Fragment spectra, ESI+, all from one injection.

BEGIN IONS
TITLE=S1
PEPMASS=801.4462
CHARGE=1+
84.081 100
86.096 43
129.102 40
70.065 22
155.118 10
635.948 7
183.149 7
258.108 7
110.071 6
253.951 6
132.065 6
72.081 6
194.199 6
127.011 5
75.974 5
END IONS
Ion formula probably C34H61N10O12+. Another ion of the same compound would help confirm this. It comes off at 0.5 min.

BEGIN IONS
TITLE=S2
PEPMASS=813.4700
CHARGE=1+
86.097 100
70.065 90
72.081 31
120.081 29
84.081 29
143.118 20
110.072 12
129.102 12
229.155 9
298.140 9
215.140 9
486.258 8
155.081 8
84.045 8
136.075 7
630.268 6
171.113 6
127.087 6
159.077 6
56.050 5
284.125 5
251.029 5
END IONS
C37H65N8O12+; most likely C37H64N8O12 as [M+H]+. No structure assigned. It comes off at 3.5 min.

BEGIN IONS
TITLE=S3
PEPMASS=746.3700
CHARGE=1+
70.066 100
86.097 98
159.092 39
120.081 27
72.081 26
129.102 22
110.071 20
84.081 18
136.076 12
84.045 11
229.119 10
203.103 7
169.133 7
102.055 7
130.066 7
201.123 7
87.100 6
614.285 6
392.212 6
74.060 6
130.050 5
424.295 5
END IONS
Fragments with one fitting formula: 159.092 C10H11N2+, 120.081 C8H10N+, 86.097 C5H12N+, 72.081 C4H10N+, 70.066 C4H8N+. Often a marker: 159.092 (tryptophan immonium), 120.081 (phenylalanine immonium), 86.097 (leucine or isoleucine immonium); isomers are possible. Candidate ion formulas, none certain: C34H56N3O15+ (94% of fragment height). It comes off at 3.5 min.

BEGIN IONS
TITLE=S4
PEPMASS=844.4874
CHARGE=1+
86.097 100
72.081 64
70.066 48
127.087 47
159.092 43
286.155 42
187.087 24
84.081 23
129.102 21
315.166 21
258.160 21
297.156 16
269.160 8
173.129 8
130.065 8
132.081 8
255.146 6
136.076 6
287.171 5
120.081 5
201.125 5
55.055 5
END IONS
Fragments with one fitting formula: 159.092 C10H11N2+, 127.087 C6H11N2O+, 86.097 C5H12N+, 72.081 C4H10N+, 70.066 C4H8N+. Often a marker: 159.092 (tryptophan immonium), 86.097 (leucine or isoleucine immonium), 70.066 (proline immonium); isomers are possible. It comes off at 3.8 min.

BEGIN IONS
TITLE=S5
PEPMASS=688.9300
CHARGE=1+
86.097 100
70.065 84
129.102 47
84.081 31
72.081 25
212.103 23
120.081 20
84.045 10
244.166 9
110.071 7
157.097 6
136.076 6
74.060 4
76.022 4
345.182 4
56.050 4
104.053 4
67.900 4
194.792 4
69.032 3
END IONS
Fragments with one fitting formula: 120.081 C8H10N+, 86.097 C5H12N+, 84.081 C5H10N+, 72.081 C4H10N+, 70.065 C4H8N+. Often a marker: 120.081 (phenylalanine immonium), 86.097 (leucine or isoleucine immonium), 84.081 (lysine or pipecolate immonium); isomers are possible. It comes off at 4.2 min.

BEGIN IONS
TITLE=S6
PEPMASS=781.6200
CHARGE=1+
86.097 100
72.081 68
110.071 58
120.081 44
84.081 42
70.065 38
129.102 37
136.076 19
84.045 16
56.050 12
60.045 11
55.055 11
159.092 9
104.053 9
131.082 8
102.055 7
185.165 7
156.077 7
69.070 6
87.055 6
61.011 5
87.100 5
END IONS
Fragments with one fitting formula: 120.081 C8H10N+, 110.071 C5H8N3+, 86.097 C5H12N+, 84.081 C5H10N+, 72.081 C4H10N+. Often a marker: 120.081 (phenylalanine immonium), 110.071 (histidine immonium), 86.097 (leucine or isoleucine immonium); isomers are possible. It comes off at 4.8 min.

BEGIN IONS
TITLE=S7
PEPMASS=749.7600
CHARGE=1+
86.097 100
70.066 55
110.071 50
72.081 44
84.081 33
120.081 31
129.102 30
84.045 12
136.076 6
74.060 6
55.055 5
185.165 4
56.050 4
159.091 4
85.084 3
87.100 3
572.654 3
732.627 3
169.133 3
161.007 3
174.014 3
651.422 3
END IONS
Fragments with one fitting formula: 110.071 C5H8N3+, 86.097 C5H12N+, 84.081 C5H10N+, 72.081 C4H10N+, 70.066 C4H8N+. Often a marker: 110.071 (histidine immonium), 86.097 (leucine or isoleucine immonium), 84.081 (lysine or pipecolate immonium); isomers are possible. Candidate ion formulas, none certain: C47H97N4O2+ (86% of fragment height). It comes off at 5.0 min.

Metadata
Sample origin: Mus musculus
Acquired on: Q Exactive
Study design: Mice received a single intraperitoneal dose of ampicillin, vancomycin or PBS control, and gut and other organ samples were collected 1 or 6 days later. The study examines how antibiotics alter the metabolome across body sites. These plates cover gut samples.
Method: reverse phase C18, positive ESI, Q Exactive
Extract: methanol-water (1:1)
Material: ileum
Project: ABX 3D Mouse Plates 1-16
Keywords: 3DMouse
